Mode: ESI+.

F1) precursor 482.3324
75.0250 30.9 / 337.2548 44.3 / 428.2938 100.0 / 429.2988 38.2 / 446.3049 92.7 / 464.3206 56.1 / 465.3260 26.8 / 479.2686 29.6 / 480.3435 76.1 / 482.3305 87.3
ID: Composition C27H48NO4S+; not identified further. A better scan would help confirm this. Retention 5.4 min.

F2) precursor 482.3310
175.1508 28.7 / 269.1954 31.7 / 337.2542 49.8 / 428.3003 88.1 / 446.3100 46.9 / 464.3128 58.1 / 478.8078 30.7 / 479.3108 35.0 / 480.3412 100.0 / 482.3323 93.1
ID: Composition C27H48NO4S+; not identified further. A better scan would help confirm this. Retention 5.4 min.

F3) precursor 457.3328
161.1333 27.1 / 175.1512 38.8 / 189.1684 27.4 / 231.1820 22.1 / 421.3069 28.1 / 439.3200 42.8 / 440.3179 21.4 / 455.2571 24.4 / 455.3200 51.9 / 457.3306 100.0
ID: Composition C29H45O4+; not identified further. Retention 5.4 min.

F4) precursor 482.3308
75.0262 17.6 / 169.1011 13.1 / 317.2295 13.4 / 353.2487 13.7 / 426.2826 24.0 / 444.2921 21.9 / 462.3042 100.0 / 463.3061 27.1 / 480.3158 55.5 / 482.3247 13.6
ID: Tentative composition C27H48NO4S+. Retention 5.5 min.

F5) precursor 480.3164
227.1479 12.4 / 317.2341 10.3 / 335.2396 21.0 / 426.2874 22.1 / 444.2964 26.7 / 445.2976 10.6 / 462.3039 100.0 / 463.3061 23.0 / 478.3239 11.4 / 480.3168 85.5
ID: Tentative composition C27H46NO4S+. Likely class: Steroids and steroid derivatives. Retention 5.5 min.
Peaks:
  227.1479 C13H23OS+
  444.2964 C27H42NO2S+ loss of 2 H2O
  462.3039 C27H44NO3S+ loss of H2O
  480.3168 C27H46NO4S+ (precursor)

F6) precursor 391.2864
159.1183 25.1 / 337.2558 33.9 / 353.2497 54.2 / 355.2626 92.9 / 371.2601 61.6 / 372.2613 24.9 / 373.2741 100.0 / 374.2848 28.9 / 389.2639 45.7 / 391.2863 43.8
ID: Composition C24H39O4+; not identified further. Retention 5.5 min.

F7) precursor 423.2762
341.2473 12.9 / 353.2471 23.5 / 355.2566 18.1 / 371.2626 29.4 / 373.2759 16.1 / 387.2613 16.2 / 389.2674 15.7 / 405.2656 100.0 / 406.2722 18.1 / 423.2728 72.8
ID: Tentative composition C24H39O6+. Retention 5.5 min.

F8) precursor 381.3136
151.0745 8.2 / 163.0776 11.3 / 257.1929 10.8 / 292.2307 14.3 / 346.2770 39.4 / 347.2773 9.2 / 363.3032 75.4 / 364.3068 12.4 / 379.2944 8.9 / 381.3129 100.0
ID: Tentative composition C22H41N2O3+. A better scan would help confirm this. Retention 5.5 min.
Peaks:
  346.2770 C22H36NO2+ loss of H2O + NH3
  363.3032 C22H39N2O2+ loss of H2O
  381.3129 C22H41N2O3+ (precursor)

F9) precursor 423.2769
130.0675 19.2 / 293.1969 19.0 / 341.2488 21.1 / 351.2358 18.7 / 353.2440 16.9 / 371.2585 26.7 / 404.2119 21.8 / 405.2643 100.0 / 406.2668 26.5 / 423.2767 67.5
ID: Tentative composition C24H39O6+. Retention 5.5 min.
Peaks:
  293.1969 C14H29O6+
  341.2488 C23H33O2+ loss of CH6O4
  405.2643 C24H37O5+ loss of H2O
  423.2767 C24H39O6+ (precursor)

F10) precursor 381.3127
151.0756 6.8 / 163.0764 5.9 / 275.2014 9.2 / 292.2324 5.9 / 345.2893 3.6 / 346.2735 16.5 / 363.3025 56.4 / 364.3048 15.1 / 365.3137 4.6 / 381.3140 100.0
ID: Tentative composition C22H41N2O3+. A better scan would help confirm this. Retention 5.5 min.
Peaks:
  151.0756 C9H11O2+
  163.0764 C10H11O2+
  346.2735 C22H36NO2+ loss of H2O + NH3
  363.3025 C22H39N2O2+ loss of H2O
  381.3140 C22H41N2O3+ (precursor)

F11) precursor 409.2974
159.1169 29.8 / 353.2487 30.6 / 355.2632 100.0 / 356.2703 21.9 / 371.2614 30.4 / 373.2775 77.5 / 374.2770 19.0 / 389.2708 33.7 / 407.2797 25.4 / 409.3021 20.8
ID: Likely Muricholic acid, CC(CCC(=O)O)C1CCC2C3C(O)C(O)C4CC(O)CCC4(C)C3CCC12C or a close isomer (C24H40O5, [M+H]+). Retention 5.5 min.

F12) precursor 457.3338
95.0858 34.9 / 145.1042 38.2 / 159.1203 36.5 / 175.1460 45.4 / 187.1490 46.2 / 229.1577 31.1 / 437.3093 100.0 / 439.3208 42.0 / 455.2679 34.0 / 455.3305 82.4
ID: Tentative composition C29H45O4+. Much of the strong signal is not assigned to this ion. Retention 5.5 min.

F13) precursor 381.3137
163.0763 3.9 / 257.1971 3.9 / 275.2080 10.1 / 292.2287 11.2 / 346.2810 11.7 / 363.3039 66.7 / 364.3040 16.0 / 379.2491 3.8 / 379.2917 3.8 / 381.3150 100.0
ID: Tentative composition C22H41N2O3+. A better scan would help confirm this. Retention 5.5 min.
Peaks:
  163.0763 C10H11O2+
  292.2287 C18H30NO2+ loss of C4H11NO
  363.3039 C22H39N2O2+ loss of H2O
  381.3150 C22H41N2O3+ (precursor)

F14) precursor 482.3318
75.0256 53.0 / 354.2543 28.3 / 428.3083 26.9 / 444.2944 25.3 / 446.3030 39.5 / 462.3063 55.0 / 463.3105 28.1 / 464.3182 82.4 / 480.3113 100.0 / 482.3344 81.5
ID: Composition C27H48NO4S+; not identified further. A better scan would help confirm this. Retention 5.5 min.

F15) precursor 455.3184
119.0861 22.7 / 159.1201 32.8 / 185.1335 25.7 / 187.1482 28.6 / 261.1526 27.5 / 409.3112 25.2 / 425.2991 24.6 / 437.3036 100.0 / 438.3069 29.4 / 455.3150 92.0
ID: Composition C29H43O4+; not identified further. A better scan would help confirm this. Retention 5.5 min.

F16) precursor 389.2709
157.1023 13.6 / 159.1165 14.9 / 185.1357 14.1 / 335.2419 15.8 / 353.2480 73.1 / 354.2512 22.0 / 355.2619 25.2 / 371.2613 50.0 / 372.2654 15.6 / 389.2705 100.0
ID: Composition C24H37O4+; not identified further. A better scan would help confirm this. Retention 5.6 min.

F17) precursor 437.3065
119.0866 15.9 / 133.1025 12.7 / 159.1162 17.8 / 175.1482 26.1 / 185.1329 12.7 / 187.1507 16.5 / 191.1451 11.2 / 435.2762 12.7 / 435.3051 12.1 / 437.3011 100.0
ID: By mass alone: 133.1025 C10H13+, 119.0866 C9H11+. Retention 5.6 min.

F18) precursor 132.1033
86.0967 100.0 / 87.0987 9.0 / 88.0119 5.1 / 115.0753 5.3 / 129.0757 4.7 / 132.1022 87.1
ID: [M+H]+ of C6H13NO2; a weak lead is Leucine, CC(C)CC(N)C(=O)O or something close to it. Likely class: Carboxylic acids and derivatives. Retention 5.6 min.
Peaks:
  86.0967 C5H12N+ loss of CH2O2
  115.0753 C6H11O2+ loss of NH3
  132.1022 C6H14NO2+ (precursor)
Possible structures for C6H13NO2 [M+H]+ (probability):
  0.26 Leucine, CC(C)CC(N)C(=O)O
  0.09 Isoleucine, CCC(C)C(N)C(=O)O
  0.65 not listed

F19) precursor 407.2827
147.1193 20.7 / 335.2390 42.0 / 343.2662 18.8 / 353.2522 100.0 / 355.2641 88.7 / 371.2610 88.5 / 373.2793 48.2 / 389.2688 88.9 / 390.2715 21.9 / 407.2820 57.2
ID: Composition C24H39O5+; not identified further. A better scan would help confirm this. Retention 5.6 min.

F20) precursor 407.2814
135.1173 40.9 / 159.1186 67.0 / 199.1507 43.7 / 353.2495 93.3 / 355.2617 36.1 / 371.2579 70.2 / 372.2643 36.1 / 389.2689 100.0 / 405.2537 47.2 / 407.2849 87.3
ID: Losses from the precursor: 3 H2O to 353.2495. By mass alone: 135.1173 C10H15+. Retention 5.6 min.

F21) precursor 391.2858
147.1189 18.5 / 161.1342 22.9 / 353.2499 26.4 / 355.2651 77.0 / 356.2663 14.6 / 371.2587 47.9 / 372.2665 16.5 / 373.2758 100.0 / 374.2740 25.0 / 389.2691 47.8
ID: [M+H-H2O]+ of C24H40O5; a weak lead is cholic acid, CC(CCC(=O)O)C1CCC2C3C(O)CC4CC(O)CCC4(C)C3CC(O)C12C or something close to it. Retention 5.6 min.

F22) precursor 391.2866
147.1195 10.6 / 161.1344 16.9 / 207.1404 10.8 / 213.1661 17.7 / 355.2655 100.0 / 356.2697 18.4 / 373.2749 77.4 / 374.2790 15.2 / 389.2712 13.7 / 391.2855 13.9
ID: Likely cholic acid, CC(CCC(=O)O)C1CCC2C3C(O)CC4CC(O)CCC4(C)C3CC(O)C12C or a close isomer (C24H40O5, [M+H-H2O]+). Likely class: Steroids and steroid derivatives. A better scan would help confirm this. Retention 5.6 min.
Peaks:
  355.2655 C24H35O2+ loss of 2 H2O
  373.2749 C24H37O3+ loss of H2O
  391.2855 C24H39O4+ (precursor)
Possible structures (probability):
  0.14 cholic acid, CC(CCC(=O)O)C1CCC2C3C(O)CC4CC(O)CCC4(C)C3CC(O)C12C as [M+H-H2O]+
  0.05 7alpha-hydroxy-3-oxo-5beta-cholan-24-oate, CC(CCC(=O)O)C1CCC2C3C(O)CC4CC(=O)CCC4(C)C3CCC12C as [M+H]+
  0.03 1,3,12-Trihydroxycholan-24-oic acid, CC(CCC(=O)O)C1CCC2C3CCC4CC(O)CC(O)C4(C)C3CC(O)C12C as [M+H-H2O]+
  0.03 6a,12a-Dihydroxylithocholic acid, CC(CCC(=O)O)C1CCC2C3CC(O)C4CC(O)CCC4(C)C3CC(O)C12C as [M+H-H2O]+
  0.03 Cygnocholic acid, CC(CCC(=O)O)C1CC(O)C2C3C(O)CC4CC(O)CCC4(C)C3CCC12C as [M+H-H2O]+
  0.72 not listed

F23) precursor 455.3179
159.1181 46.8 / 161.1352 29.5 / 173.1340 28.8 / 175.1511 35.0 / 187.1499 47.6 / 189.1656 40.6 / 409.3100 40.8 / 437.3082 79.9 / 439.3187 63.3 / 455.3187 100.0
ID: Composition C29H43O4+; not identified further. Retention 5.7 min.

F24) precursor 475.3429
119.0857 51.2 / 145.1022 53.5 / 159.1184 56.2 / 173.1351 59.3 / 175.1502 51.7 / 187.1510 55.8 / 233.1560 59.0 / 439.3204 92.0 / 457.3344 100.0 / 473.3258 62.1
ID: Ion C29H47O5+, likely [M+H]+ of C29H46O5; structure open. Retention 5.7 min.

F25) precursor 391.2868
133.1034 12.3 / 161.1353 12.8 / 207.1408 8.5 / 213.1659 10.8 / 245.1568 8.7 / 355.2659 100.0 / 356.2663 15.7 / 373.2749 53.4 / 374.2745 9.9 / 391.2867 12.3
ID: [M+H-H2O]+ of C24H40O5; a weak lead is cholic acid, CC(CCC(=O)O)C1CCC2C3C(O)CC4CC(O)CCC4(C)C3CC(O)C12C or something close to it. Likely class: Steroids and steroid derivatives. Retention 5.7 min.
Peaks:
  355.2659 C24H35O2+ loss of 2 H2O
  373.2749 C24H37O3+ loss of H2O
  391.2867 C24H39O4+ (precursor)
Possible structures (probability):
  0.06 3beta-Hydroxy-11-oxo-5beta-cholan-24-oic Acid, CC(CCC(=O)O)C1CCC2C3CCC4CC(O)CCC4(C)C3C(=O)CC12C as [M+H]+
  0.04 cholic acid, CC(CCC(=O)O)C1CCC2C3C(O)CC4CC(O)CCC4(C)C3CC(O)C12C as [M+H-H2O]+
  0.04 3a,7k-chenodeoxy-cholic-acid, CC(CCC(=O)O)C1CCC2C3C(=O)CC4CC(O)CCC4(C)C3CCC12C as [M+H]+
  0.86 not listed

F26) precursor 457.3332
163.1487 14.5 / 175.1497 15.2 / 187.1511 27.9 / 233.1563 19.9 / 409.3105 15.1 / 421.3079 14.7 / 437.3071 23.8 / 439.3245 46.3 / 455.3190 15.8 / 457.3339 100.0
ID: Composition C29H45O4+; not identified further. Retention 5.7 min.

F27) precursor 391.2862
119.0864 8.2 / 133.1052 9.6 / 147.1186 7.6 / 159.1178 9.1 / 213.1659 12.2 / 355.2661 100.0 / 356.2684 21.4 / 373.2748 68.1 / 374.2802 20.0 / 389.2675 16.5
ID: Composition C24H39O4+; not identified further. A better scan would help confirm this. Retention 5.7 min.
Peaks:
  119.0864 C9H11+
  159.1178 C12H15+
  355.2661 C24H35O2+ loss of 2 H2O
  373.2748 C24H37O3+ loss of H2O

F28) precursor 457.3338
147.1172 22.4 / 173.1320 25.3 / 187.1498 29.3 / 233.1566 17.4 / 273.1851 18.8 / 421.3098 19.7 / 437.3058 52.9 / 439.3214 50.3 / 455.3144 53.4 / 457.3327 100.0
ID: Composition C29H45O4+; not identified further. A better scan would help confirm this. Retention 5.7 min.

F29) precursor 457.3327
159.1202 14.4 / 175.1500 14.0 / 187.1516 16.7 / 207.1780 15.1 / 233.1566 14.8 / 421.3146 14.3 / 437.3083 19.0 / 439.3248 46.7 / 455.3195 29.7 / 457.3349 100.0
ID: Composition C29H45O4+; not identified further. Retention 5.7 min.

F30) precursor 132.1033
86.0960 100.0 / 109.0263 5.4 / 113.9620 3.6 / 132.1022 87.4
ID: [M+H]+ of C6H13NO2; a weak lead is Leucine, CC(C)CC(N)C(=O)O or something close to it. Likely class: Carboxylic acids and derivatives. Retention 5.7 min.
Peaks:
  86.0960 C5H12N+ loss of CH2O2
  132.1022 C6H14NO2+ (precursor)
Possible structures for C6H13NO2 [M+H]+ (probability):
  0.60 Leucine, CC(C)CC(N)C(=O)O
  0.06 Isoleucine, CCC(C)C(N)C(=O)O
  0.34 not listed

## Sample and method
Sample origin: Mus musculus
Instrument: maXis
Preparation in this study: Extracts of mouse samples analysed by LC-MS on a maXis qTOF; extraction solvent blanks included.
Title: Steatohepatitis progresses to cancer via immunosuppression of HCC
